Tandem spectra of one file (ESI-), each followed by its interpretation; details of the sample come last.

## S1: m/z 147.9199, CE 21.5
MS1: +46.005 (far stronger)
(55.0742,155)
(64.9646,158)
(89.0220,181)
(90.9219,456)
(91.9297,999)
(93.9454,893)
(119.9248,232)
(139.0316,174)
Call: Likely inorganic or metal-containing ion. Observed at 38.7 min.

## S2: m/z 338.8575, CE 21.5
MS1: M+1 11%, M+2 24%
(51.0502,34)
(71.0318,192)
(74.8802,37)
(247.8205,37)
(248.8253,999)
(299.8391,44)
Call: Likely inorganic or metal-containing ion. Observed at 38.7 min.

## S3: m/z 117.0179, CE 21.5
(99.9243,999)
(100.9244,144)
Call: Likely inorganic or metal-containing ion. A better scan would help confirm this. The spectrum may be mixed. Observed at 38.7 min.

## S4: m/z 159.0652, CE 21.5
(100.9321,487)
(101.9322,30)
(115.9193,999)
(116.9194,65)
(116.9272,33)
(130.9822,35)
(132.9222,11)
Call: Likely inorganic or metal-containing ion. The spectrum may be mixed. Observed at 38.7 min.

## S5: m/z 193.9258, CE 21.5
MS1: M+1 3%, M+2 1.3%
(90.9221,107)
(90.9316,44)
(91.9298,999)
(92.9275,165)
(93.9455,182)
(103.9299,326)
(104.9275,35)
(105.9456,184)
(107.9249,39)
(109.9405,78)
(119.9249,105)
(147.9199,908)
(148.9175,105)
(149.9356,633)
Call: Likely inorganic or metal-containing ion. Observed at 38.8 min.

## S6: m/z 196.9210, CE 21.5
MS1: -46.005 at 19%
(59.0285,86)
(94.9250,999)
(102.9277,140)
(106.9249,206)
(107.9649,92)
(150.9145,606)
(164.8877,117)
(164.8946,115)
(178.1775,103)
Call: Likely inorganic or metal-containing ion. A better scan would help confirm this. Observed at 38.7 min.

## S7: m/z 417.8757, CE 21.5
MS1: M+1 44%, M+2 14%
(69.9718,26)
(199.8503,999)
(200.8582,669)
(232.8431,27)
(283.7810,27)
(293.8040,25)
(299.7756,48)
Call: Likely inorganic or metal-containing ion. Observed at 38.7 min.

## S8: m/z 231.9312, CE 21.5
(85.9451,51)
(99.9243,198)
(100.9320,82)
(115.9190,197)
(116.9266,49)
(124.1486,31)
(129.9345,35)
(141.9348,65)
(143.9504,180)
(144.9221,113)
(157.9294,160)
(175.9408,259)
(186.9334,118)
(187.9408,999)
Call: Likely inorganic or metal-containing ion. Observed at 38.7 min.

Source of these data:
Species: Solanum lycopersicum
Instrument: Thermo Q Exactive Plus Orbitrap
Method: C30 reversed phase, negative mode
Material: roots
Treatment: control (no waterlogging)
Strain: Moneymaker
Extract: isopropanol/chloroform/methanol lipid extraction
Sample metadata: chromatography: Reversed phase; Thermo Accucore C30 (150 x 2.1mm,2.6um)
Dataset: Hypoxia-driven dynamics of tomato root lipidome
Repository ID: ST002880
